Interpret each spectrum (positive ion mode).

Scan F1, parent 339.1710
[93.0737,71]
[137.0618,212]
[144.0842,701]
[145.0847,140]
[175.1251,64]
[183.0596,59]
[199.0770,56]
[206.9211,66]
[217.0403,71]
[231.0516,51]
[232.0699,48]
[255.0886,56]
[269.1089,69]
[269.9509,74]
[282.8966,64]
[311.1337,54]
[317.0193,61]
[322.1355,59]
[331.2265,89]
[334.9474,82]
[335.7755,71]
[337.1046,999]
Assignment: Tentative composition C20H23N2O3+. A better scan would help confirm this. Some main peaks are unassigned, so the spectrum may be mixed. Retention 3.9 min.

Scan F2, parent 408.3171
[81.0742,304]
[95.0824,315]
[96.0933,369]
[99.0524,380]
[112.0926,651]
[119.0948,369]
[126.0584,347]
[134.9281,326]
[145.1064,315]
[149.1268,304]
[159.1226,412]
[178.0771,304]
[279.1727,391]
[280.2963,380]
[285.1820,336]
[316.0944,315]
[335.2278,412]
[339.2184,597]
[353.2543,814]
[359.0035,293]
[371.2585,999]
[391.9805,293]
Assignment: Fragments with one fitting formula: 149.1268 C6H17N2O2+. Retention 3.8 min.

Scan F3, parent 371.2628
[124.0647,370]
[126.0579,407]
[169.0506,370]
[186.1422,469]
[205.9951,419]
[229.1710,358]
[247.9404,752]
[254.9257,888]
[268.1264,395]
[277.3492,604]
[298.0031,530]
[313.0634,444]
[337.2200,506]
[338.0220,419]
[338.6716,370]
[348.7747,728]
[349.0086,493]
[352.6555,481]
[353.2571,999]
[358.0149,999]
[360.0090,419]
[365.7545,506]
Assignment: Tentative composition C24H35O3+. A better scan would help confirm this. Some main peaks are unassigned, so the spectrum may be mixed. Retention 3.9 min.

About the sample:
Sample origin: Homo sapiens
Instrument: impact
Extract: ethanol-water (9:1)
Method: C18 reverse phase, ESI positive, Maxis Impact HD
Time: day 6
Material: feces
Clinical group: healthy
Title: Malawi Legume Study
